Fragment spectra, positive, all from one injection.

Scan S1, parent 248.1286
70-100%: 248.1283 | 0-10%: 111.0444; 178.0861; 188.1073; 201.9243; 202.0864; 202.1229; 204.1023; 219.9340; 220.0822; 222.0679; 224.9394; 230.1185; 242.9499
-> Ion formula probably C14H18NO3+. This scan alone may not settle the call. Estimated probability 0.89. It comes off at 0.8 min.
Assigned peaks: 248.1283 C14H18NO3+ precursor; 230.1185 C14H16NO2+ (H2O lost); 204.1023 C12H14NO2+ (C2H4O lost); 202.1229 C13H16NO+ (CH2O2 lost); 202.0864 C12H12NO2+ (C2H6O lost); 188.1073 C12H14NO+ (C2H4O2 lost); 178.0861 C10H12NO2+ (C4H6O lost); 111.0444 C6H7O2+

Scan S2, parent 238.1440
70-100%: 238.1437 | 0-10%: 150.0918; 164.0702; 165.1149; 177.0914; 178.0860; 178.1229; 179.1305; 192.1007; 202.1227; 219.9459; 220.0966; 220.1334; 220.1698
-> Likely formula C13H19NO3 ([M+H]+, ion C13H20NO3+). Estimated probability 0.83. It comes off at 0.9 min.
Assigned peaks: 238.1437 C13H20NO3+ precursor; 220.1334 C13H18NO2+ (H2O lost); 202.1227 C13H16NO+ (2 H2O lost); 179.1305 C11H17NO+•; 178.1229 C11H16NO+ (C2H4O2 lost); 178.0860 C10H12NO2+ (C3H8O lost); 177.0914 C11H13O2+ (C2H7NO lost); 165.1149 C10H15NO+•; 164.0702 C9H10NO2+ (C4H10O lost); 150.0918 C9H12NO+ (C4H8O2 lost)

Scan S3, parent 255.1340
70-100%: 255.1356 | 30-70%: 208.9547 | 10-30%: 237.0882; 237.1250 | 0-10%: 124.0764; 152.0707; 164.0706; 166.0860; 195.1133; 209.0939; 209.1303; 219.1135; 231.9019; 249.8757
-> Ion formula probably C12H19N2O4+. It comes off at 1.0 min.

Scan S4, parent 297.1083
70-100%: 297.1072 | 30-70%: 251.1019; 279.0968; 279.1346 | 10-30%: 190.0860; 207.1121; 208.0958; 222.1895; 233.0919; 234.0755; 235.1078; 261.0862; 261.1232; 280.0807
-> Ion formula probably C13H17N2O6+. This scan alone may not settle the call. It comes off at 1.0 min.

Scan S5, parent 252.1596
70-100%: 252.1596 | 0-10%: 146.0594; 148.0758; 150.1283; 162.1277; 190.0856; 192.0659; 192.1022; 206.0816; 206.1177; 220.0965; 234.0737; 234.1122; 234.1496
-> Likely formula C14H21NO3 ([M+H]+, ion C14H22NO3+). It comes off at 1.0 min.

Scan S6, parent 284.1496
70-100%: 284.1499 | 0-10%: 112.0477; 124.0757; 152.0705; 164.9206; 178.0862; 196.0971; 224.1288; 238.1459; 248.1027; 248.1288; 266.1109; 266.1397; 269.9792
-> Ion formula C14H22NO5+; adduct and structure open. Another ion of the same compound would help confirm this. It comes off at 0.9 min.

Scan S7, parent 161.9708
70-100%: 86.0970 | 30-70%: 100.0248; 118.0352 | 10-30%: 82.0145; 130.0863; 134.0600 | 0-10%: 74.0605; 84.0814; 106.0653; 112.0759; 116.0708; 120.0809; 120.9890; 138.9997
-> Mass differences fit SO3 to 82.0145. No formula scored well. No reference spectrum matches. It comes off at 0.8 min.

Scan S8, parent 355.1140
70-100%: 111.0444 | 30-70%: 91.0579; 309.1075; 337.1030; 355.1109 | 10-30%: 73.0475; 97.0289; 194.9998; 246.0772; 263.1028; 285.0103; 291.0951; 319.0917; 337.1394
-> Reads as siloxane background ion. This scan alone may not settle the call. Estimated probability 0.93. It comes off at 0.9 min.

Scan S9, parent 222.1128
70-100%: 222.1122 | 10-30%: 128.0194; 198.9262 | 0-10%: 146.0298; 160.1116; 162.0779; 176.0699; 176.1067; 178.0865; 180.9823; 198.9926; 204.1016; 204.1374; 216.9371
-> Ion formula probably C12H16NO3+. May be an in-source fragment. It comes off at 0.9 min.

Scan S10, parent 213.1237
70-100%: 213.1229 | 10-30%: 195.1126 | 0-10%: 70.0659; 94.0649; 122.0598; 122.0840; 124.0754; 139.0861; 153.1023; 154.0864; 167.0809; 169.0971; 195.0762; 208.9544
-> Ion formula probably C10H17N2O3+. Estimated probability 0.83. It comes off at 0.8 min.
Assigned peaks: 213.1229 C10H17N2O3+ precursor; 195.1126 C10H15N2O2+ (H2O lost); 169.0971 C8H13N2O2+ (C2H4O lost); 154.0864 C8H12NO2+ (C2H5NO lost); 153.1023 C8H13N2O+ (C2H4O2 lost); 139.0861 C7H11N2O+ (C3H6O2 lost); 124.0754 C7H10NO+ (C3H7NO2 lost); 122.0840 C7H10N2+•; 122.0598 C7H8NO+ (C3H9NO2 lost); 94.0649 C6H8N+; 70.0659 C4H8N+

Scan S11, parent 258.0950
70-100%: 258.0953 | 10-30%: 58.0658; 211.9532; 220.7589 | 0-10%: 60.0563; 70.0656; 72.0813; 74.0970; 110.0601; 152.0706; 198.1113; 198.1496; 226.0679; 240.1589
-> Likely formula C9H17NO6 ([M+Na]+, ion C9H17NNaO6+). Class: Organooxygen compounds. Another ion of the same compound would help confirm this. Estimated probability 0.89. It comes off at 0.8 min.
Assigned peaks: 258.0953 C9H17NNaO6+ precursor; 152.0706 C8H10NO2+; 110.0601 C6H8NO+; 74.0970 C4H12N+; 72.0813 C4H10N+; 70.0656 C4H8N+; 58.0658 C3H8N+

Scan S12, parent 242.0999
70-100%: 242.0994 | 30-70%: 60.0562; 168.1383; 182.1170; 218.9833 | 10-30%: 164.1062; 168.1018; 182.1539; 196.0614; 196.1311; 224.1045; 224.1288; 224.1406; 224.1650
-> Ion formula C9H17NNaO5+; adduct and structure open. Another ion of the same compound would help confirm this. It comes off at 0.9 min.

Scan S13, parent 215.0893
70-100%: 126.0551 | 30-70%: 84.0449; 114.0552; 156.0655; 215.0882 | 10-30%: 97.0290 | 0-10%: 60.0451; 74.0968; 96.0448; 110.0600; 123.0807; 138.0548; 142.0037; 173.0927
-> Ion formula probably C8H16NaO5+. This spectrum alone may not be enough to confirm it. Some main peaks are unassigned, so the spectrum may be mixed. It comes off at 0.9 min.

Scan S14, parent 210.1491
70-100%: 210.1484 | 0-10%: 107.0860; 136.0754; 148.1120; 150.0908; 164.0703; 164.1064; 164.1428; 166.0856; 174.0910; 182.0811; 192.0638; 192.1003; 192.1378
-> Likely formula C12H19NO2 ([M+H]+, ion C12H20NO2+). It comes off at 1.0 min.

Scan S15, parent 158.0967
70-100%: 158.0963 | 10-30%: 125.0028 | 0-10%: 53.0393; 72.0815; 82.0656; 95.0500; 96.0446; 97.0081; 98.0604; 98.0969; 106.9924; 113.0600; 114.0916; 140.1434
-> No formula scored well. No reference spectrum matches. It comes off at 0.8 min.

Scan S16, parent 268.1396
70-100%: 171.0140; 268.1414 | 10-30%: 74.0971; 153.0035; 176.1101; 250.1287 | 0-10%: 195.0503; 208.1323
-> Mass differences fit H2O to 250.1287. Small ions: 74.0971 C4H12N+. No formula scored well. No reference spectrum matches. It comes off at 1.0 min.

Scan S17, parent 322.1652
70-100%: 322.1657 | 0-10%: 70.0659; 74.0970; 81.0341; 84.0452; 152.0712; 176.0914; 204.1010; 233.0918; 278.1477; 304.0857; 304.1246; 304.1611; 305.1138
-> Ion formula probably C17H24NO5+. This scan alone may not settle the call. It comes off at 0.9 min.

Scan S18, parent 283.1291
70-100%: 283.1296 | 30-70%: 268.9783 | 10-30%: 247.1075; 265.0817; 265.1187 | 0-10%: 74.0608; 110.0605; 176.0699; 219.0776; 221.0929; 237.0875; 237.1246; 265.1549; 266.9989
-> Ion formula C13H19N2O5+; adduct and structure open. Another ion of the same compound would help confirm this. It comes off at 0.9 min.

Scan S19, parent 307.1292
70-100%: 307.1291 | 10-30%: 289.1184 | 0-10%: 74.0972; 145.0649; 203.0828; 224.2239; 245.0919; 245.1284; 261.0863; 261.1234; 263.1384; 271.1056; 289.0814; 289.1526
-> Likely formula C15H18N2O5 ([M+H]+, ion C15H19N2O5+). This scan alone may not settle the call. Estimated probability 0.71. It comes off at 0.9 min.
Structure candidates for C15H18N2O5 [M+H]+, most likely first: 0.27 COc1ccc(CCN2C(=O)NC(CCC(=O)O)C2=O)cc1; 0.04 Cc1c[nH]c(CN2CC3(C(=O)O)CC3(C(=O)O)C2)c(C)c1=O; 0.69 something else
Assigned peaks: 307.1291 C15H19N2O5+ precursor; 289.1184 C15H17N2O4+ (H2O lost); 261.1234 C14H17N2O3+ (CH2O2 lost); 245.1284 C14H17N2O2+ (CH2O3 lost); 245.0919 C13H13N2O3+ (C2H6O2 lost); 203.0828 C11H11N2O2+; 145.0649 C10H9O+; 74.0972 C4H12N+

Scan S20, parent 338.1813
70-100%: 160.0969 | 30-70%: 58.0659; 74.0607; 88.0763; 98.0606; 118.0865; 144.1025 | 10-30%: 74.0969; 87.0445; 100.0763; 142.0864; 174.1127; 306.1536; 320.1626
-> Likely formula C14H27NO8 ([M+H]+, ion C14H28NO8+). Estimated probability 0.79. It comes off at 0.8 min.
Assigned peaks: 174.1127 C8H16NO3+; 160.0969 C7H14NO3+; 144.1025 C7H14NO2+; 142.0864 C7H12NO2+; 118.0865 C5H12NO2+; 100.0763 C5H10NO+; 98.0606 C5H8NO+; 88.0763 C4H10NO+; 87.0445 C4H7O2+; 74.0969 C4H12N+; 74.0607 C3H8NO+; 58.0659 C3H8N+

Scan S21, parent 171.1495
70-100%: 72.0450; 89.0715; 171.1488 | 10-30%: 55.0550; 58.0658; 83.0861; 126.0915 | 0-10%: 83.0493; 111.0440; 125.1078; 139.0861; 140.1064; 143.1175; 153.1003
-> Likely formula C9H18N2O ([M+H]+, ion C9H19N2O+). Estimated probability 0.86. It comes off at 0.8 min.
Structure candidates for C9H18N2O [M+H]+, most likely first: 0.13 3-Cyclohexyl-1,1-dimethylurea, CN(C)C(=O)NC1CCCCC1; 0.87 something else
Assigned peaks: 171.1488 C9H19N2O+ precursor; 143.1175 C7H15N2O+ (C2H4 lost); 126.0915 C7H12NO+ (C2H7N lost); 125.1078 C7H13N2+ (C2H6O lost); 89.0715 C3H9N2O+ (C6H10 lost); 83.0861 C6H11+ (C3H8N2O lost); 83.0493 C5H7O+ (C4H12N2 lost); 72.0450 C3H6NO+ (C6H13N lost); 58.0658 C3H8N+; 55.0550 C4H7+

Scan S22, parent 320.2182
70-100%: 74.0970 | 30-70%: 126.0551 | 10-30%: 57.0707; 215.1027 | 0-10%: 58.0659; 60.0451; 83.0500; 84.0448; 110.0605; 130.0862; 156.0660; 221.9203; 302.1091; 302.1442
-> Ion formula probably C14H30N3O5+. Another ion of the same compound would help confirm this. Estimated probability 0.70. It comes off at 1.0 min.
Assigned peaks: 156.0660 C7H10NO3+; 130.0862 C6H12NO2+; 126.0551 C6H8NO2+; 110.0605 C6H8NO+; 84.0448 C4H6NO+; 83.0500 C5H7O+; 74.0970 C4H12N+; 60.0451 C2H6NO+; 58.0659 C3H8N+; 57.0707 C4H9+

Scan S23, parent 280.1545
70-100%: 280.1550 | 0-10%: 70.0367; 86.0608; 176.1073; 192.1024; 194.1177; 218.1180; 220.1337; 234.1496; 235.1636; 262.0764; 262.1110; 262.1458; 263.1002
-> Ion formula C15H22NO4+; adduct and structure open. Estimated probability 0.92. It comes off at 0.9 min.
Assigned peaks: 280.1550 C15H22NO4+ precursor; 234.1496 C14H20NO2+ (CH2O2 lost); 220.1337 C13H18NO2+ (C2H4O2 lost); 218.1180 C13H16NO2+ (C2H6O2 lost); 194.1177 C11H16NO2+ (C4H6O2 lost); 192.1024 C11H14NO2+ (C4H8O2 lost); 176.1073 C11H14NO+; 86.0608 C4H8NO+

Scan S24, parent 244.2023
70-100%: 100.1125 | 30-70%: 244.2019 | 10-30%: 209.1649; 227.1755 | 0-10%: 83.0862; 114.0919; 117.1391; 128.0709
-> Tentatively N'-(6-aminohexyl)hexanediamide, NCCCCCCNC(=O)CCCCC(N)=O (C12H25N3O2, [M+H]+). Estimated probability 0.51. It comes off at 0.8 min.
Structure candidates for C12H25N3O2 [M+H]+, most likely first: 0.51 N'-(6-aminohexyl)hexanediamide, NCCCCCCNC(=O)CCCCC(N)=O; 0.49 something else
Assigned peaks: 244.2019 C12H26N3O2+ precursor; 227.1755 C12H23N2O2+ (NH3 lost); 209.1649 C12H21N2O+ (H2O + NH3 lost); 128.0709 C6H10NO2+; 117.1391 C6H17N2+; 114.0919 C6H12NO+; 100.1125 C6H14N+; 83.0862 C6H11+

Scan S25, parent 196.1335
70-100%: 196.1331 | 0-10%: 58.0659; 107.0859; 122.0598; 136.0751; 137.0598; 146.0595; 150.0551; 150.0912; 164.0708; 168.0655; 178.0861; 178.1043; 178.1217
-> Ion formula C11H18NO2+; adduct and structure open. This scan alone may not settle the call. It comes off at 0.9 min.

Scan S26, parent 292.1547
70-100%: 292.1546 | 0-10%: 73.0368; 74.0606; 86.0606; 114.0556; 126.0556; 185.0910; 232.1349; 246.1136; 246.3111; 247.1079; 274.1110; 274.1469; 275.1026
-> Ion formula probably C16H22NO4+. Estimated probability 0.58. It comes off at 0.9 min.
Assigned peaks: 292.1546 C16H22NO4+ precursor; 246.1136 C14H16NO3+ (C2H6O lost); 232.1349 C14H18NO2+ (C2H4O2 lost); 126.0556 C6H8NO2+; 114.0556 C5H8NO2+; 86.0606 C4H8NO+; 74.0606 C3H8NO+

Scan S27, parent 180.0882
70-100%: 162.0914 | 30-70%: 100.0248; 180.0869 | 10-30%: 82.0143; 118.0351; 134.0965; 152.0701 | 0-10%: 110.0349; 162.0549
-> Small ions: 134.0965 C9H12N+, 110.0349 C4H4N3O+. No formula scored well. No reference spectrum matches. It comes off at 0.9 min.

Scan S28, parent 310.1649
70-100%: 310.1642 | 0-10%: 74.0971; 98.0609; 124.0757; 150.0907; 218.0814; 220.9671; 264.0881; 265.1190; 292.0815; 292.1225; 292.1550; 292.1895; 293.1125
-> Ion formula probably C16H24NO5+. This scan alone may not settle the call. It comes off at 1.0 min.

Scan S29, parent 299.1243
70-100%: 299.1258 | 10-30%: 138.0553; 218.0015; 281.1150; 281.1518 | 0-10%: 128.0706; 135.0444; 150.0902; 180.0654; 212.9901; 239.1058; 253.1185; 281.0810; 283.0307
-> Ion formula probably C13H19N2O6+. This scan alone may not settle the call. Estimated probability 0.75. It comes off at 0.9 min.
Structure candidates for C13H18N2O6 [M+H]+, most likely first: 0.19 CCOC(=O)C(CC(=O)O)c1c(C)n(C)c(=O)n(C)c1=O; 0.04 1-(1H-benzimidazol-2-yl)hexane-1,2,3,4,5,6-hexol, OCC(O)C(O)C(O)C(O)C(O)c1nc2ccccc2[nH]1; 0.77 something else
Assigned peaks: 299.1258 C13H19N2O6+ precursor; 281.1150 C13H17N2O5+ (H2O lost); 253.1185 C12H17N2O4+ (CH2O2 lost); 180.0654 C9H10NO3+; 138.0553 C7H8NO2+; 135.0444 C8H7O2+; 128.0706 C6H10NO2+

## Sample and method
Source given for the study: environmental samples
Instrument: Q Exactive HF
Preparation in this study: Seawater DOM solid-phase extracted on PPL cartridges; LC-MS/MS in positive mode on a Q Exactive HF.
Sample metadata: material: seawater dissolved organic matter; method: LC-MS/MS positive mode, Q Exactive HF; setting: ocean cast 12; extract: PPL solid-phase extraction
Project: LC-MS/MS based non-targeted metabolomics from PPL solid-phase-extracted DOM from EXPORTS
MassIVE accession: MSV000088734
